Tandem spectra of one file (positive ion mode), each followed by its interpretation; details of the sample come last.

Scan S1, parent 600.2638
149.055:5
167.037:7
167.064:12
170.077:13
181.046:11
187.070:3
195.065:7 <C10H11O4+>
205.040:6
227.104:9
235.043:11 <C8H11O8+>
237.089:6 <C16H13O2+>
241.074:5
242.053:8
249.111:100 <C14H17O4+>
250.115:15
251.122:16
267.119:37
268.127:8
275.123:6
303.157:5 <C18H23O4+>
315.084:3
323.079:5 <C8H19O13+>
341.126:2
341.189:6 <C25H25O+>
345.143:5
399.140:5
423.707:2
447.155:5
515.188:3
521.170:7
526.215:8
539.279:7
580.245:4
597.283:6
598.302:4
Best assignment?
[M+NH4]+ of C28H38O13; a weak lead is Lyoniresinol 9'-glucoside, COc1cc(C2c3c(cc(OC)c(O)c3OC)CC(CO)C2COC2OC(CO)C(O)C(O)C2O)cc(OC)c1O or something close to it. Likely class: Lignan glycosides. Confidence 0.57. Retention 165 s.
Structure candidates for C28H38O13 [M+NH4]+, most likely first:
  57% Lyoniresinol 9'-glucoside, COc1cc(C2c3c(cc(OC)c(O)c3OC)CC(CO)C2COC2OC(CO)C(O)C(O)C2O)cc(OC)c1O
  20% Lyoniresinol 9-glucoside, COc1cc(C2c3c(cc(OC)c(O)c3OC)CC(COC3OC(CO)C(O)C(O)C3O)C2CO)cc(OC)c1O
  8% COc1cc(C2c3c(cc(OC)c(OC)c3O)CC(COC3OC(CO)C(O)C(O)C3O)C2CO)cc(O)c1OC
  3% COc1cc(C2c3c(cc(OC)c(OC)c3O)CC(CO)C2COC2OC(CO)C(O)C(O)C2O)cc(OC)c1O
  12% something else

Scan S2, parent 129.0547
101.059:94 <C5H9O2+ (CO lost)>
101.105:8
102.060:7
129.055:100 <C6H9O3+ (precursor)>
What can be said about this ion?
Ion formula probably C6H9O3+. Confidence 0.67. Retention 167 s.
Structure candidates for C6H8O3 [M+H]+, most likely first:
  13% 4-methoxy-2-methyl-2H-furan-5-one, COC1=CC(C)OC1=O
  5% 5,6-dimethyl-1,4-dioxin-2-one, CC1=C(C)OC(=O)CO1
  82% something else

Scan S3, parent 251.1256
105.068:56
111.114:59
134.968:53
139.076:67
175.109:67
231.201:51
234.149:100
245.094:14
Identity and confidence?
Ion formula probably C12H20NaO4+. This scan alone may not settle the call. Retention 77 s.

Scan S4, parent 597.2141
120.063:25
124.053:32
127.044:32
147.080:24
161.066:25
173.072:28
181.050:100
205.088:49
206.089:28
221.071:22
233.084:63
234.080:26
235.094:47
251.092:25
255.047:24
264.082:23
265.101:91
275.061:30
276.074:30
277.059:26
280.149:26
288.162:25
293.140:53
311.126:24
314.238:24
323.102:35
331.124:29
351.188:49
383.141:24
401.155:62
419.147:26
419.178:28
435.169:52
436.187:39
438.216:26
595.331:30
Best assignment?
Ion formula probably C28H37O14+. This scan alone may not settle the call. Retention 183 s.

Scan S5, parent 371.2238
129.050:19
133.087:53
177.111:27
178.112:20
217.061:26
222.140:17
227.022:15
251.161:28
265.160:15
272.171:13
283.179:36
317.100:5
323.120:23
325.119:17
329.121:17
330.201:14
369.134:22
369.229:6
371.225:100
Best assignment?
Ion formula C16H35O9+; adduct and structure open. This scan alone may not settle the call. Some main peaks are unassigned, so the spectrum may be mixed. Retention 148 s.

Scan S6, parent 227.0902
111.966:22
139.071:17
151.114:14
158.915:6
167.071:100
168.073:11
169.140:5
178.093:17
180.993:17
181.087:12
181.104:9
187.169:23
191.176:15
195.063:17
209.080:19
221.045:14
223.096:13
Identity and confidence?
Precursor loses H2O to 209.080, CH4O to 195.063. Formula candidates: C11H15O5+ (score 0.33, explains 21%). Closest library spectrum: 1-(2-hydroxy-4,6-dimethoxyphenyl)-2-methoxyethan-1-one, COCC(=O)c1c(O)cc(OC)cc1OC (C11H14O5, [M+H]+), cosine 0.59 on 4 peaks; too weak to name it. Retention 136 s.

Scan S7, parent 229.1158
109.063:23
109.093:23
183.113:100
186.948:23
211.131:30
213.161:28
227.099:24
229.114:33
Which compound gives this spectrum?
Ion formula C10H17N2O4+; adduct and structure open. This scan alone may not settle the call. Retention 58 s.

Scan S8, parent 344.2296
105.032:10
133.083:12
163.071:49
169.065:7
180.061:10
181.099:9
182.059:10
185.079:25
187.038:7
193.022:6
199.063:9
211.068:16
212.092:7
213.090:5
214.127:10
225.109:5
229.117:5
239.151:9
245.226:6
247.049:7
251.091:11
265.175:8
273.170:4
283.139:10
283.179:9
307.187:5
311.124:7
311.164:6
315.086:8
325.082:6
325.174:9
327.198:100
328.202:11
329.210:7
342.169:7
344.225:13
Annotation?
Ion formula probably C14H34NO8+. This scan alone may not settle the call. Retention 138 s.

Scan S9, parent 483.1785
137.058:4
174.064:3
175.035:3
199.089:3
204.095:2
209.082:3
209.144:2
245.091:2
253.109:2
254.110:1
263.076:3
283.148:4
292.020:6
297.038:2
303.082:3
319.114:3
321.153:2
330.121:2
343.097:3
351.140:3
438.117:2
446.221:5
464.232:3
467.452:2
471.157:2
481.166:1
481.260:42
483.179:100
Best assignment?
Ion formula probably C21H32NaO11+. This ion alone may not settle the call. Retention 149 s.

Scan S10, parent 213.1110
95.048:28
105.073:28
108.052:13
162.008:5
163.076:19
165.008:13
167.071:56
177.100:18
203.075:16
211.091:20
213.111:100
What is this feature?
Ion formula probably C11H17O4+. Retention 135 s.

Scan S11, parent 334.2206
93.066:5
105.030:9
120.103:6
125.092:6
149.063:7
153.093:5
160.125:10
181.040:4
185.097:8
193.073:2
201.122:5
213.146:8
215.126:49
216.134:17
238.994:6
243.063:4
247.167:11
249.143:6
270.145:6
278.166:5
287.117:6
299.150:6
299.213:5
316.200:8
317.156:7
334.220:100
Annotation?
By mass alone: 120.103 C5H14NO2+. Formula candidates: C16H32NO6+ (score 0.15, explains 38%). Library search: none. Retention 157 s.

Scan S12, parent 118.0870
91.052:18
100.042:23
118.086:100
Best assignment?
Ion formula probably C5H12NO2+. This scan alone may not settle the call. Retention 210 s.

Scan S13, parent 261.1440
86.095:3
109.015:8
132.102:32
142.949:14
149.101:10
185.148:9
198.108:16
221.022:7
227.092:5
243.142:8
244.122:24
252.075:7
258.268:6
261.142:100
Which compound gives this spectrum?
[M+H]+ of C11H20N2O5; a weak lead is gamma-Glutamylleucine, CC(C)CC(NC(=O)CCC(N)C(=O)O)C(=O)O or something close to it. Retention 95 s.

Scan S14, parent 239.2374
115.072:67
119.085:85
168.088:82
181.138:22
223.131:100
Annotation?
Ion formula probably C16H31O+. This scan alone may not settle the call. Retention 79 s.

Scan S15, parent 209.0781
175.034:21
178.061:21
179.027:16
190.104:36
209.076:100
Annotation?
Ion formula probably C9H14NaO4+. This scan alone may not settle the call. Retention 136 s.

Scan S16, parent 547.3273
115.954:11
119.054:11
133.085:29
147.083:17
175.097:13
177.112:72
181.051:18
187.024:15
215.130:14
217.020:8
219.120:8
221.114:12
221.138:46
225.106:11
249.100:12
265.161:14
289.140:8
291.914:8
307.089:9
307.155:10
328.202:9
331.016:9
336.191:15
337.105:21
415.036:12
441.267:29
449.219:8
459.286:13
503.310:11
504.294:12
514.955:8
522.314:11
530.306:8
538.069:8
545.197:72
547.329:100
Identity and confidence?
Ion formula probably C24H51O13+. This scan alone may not settle the call. Retention 171 s.

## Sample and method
Species: Homo sapiens
Mass spectrometer: maXis
Study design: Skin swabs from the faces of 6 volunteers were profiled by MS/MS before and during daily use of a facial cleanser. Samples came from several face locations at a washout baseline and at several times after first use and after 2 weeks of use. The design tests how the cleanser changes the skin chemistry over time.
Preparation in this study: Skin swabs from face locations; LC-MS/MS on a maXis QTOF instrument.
Sample: material: facial skin swab; time: day 1, 8 hours after first use; treatment: Colgate facial cleanser
Data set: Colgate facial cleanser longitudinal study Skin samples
Tags: Facial cleanser, skin, temporal
